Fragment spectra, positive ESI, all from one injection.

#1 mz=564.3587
547.3312 <100> "C24H51O13+ (loss of NH3)"
133.0858 <75> "C6H13O3+ from *CCOCCOCCO"
89.0607 <66>
564.3600 <41> "C24H54NO13+ precursor"
177.1105 <39>
548.3249 <15> "C23H50NO13+ (loss of CH4)"
221.1394 <11> "C13H19NO2+•"
107.0709 <6> "C4H11O3+ from *OCCOCCO"
327.1994 <6> "C14H31O8+ from *OCCOCCOCCOCCOCCOCCOCCO"
134.0892 <5>
What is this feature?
[M+NH4]+ of C24H50O13, probably dodecaethylene glycol, OCCOCCOCCOCCOCCOCCOCCOCCOCCOCCOCCOCCO. This scan alone may not settle the call. (p = 0.78). Observed at 0.9 min.
Structure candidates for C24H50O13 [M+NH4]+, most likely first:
- dodecaethylene glycol, OCCOCCOCCOCCOCCOCCOCCOCCOCCOCCOCCOCCO (78%)
- something else (22%)

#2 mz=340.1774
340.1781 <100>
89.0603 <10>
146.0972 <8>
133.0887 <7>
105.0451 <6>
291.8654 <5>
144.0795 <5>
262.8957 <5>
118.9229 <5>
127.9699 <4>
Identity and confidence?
Low-mass fragments fit 144.0795 C10H10N+, 89.0603 C4H9O2+. Observed at 1.5 min.

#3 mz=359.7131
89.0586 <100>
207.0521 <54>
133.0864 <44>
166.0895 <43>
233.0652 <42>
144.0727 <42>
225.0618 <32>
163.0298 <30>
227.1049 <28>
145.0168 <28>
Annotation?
Low-mass fragments fit 133.0864 C6H13O3+, 89.0586 C4H9O2+. Observed at 2.2 min.

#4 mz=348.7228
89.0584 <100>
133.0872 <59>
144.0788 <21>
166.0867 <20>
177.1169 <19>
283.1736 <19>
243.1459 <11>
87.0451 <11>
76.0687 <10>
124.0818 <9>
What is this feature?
Unassigned. Observed at 2.2 min.

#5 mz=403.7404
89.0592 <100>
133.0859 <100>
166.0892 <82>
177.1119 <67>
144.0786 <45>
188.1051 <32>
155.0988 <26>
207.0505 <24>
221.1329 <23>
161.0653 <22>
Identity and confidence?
Low-mass fragments fit 133.0859 C6H13O3+, 89.0592 C4H9O2+. Observed at 2.3 min.

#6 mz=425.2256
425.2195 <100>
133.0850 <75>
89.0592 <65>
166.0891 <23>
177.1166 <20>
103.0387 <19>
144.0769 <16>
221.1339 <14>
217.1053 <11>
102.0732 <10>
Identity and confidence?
Low-mass fragments fit 103.0387 C4H7O3+, 89.0592 C4H9O2+. Observed at 2.4 min.

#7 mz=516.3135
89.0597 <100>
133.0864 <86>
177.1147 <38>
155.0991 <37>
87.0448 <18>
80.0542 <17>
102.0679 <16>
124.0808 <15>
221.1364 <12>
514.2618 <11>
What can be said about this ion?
Low-mass fragments fit 133.0864 C6H13O3+, 89.0597 C4H9O2+, 87.0448 C4H7O2+. Observed at 2.5 min.

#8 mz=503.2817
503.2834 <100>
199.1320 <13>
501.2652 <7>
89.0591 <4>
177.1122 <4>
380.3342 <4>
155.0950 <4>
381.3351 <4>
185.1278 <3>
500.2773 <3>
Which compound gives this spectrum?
Low-mass fragments fit 89.0591 C4H9O2+. Observed at 2.8 min.

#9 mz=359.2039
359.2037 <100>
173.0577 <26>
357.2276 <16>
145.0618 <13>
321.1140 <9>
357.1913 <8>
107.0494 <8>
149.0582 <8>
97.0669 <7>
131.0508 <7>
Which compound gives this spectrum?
Ion formula probably C22H31O2S+. This scan alone may not settle the call. Observed at 2.8 min.

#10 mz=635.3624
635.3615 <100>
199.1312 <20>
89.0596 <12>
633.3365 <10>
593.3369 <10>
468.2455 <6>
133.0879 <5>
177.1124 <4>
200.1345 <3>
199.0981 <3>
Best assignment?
Low-mass fragments fit 89.0596 C4H9O2+. Observed at 2.8 min.

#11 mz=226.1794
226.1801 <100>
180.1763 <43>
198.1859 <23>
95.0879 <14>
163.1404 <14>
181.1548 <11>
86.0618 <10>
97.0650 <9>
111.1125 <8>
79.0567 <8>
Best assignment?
Ion formula probably C13H24NO2+. This scan alone may not settle the call. Observed at 2.9 min.

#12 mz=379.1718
379.1739 <100> "C18H28NaO7+ precursor"
319.1501 <25> "C16H24NaO5+ (loss of C2H4O2)"
121.1003 <12> "C9H13+"
321.1689 <9> "C18H25O5+ (loss of H3NaO2)"
301.1673 <7>
237.1466 <7>
177.1262 <6> "C12H17O+"
259.1285 <5> "C14H20NaO3+"
131.0866 <4>
320.1615 <4> "C18H24O5+•"
Annotation?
Ion formula probably C18H28NaO7+. (p = 0.59). Observed at 3.0 min.

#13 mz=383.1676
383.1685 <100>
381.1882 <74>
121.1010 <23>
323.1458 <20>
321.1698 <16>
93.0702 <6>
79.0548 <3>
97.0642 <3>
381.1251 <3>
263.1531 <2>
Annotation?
Ion formula probably C17H28NaO8+. This scan alone may not settle the call. Observed at 3.0 min.

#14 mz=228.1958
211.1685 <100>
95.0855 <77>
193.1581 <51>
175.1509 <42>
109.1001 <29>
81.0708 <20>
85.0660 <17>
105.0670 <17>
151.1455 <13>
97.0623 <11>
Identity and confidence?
Precursor loses NH3 to 211.1685, H2O + NH3 to 193.1581. Ranked ion formulas (unconfirmed): C13H26NO2+ (46% of fragment height). The first would be C13H25NO2 as [M+H]+. If C13H26NO2+: fragment formulas: 211.1685 C13H23O2+, 193.1581 C13H21O+, 109.1001 C8H13+, 95.0855 C7H11+. Observed at 3.1 min.

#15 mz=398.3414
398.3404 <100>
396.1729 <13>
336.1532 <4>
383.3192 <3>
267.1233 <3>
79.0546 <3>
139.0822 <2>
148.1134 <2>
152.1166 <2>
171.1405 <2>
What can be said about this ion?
Low-mass fragments fit 79.0546 C6H7+. Observed at 3.2 min.

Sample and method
Organism or sample type: Homo sapiens
Instrument: maXis
Material: feces (swab extract)
Extract: 90% ethanol-water
Project: AMG Veg 500 09222016
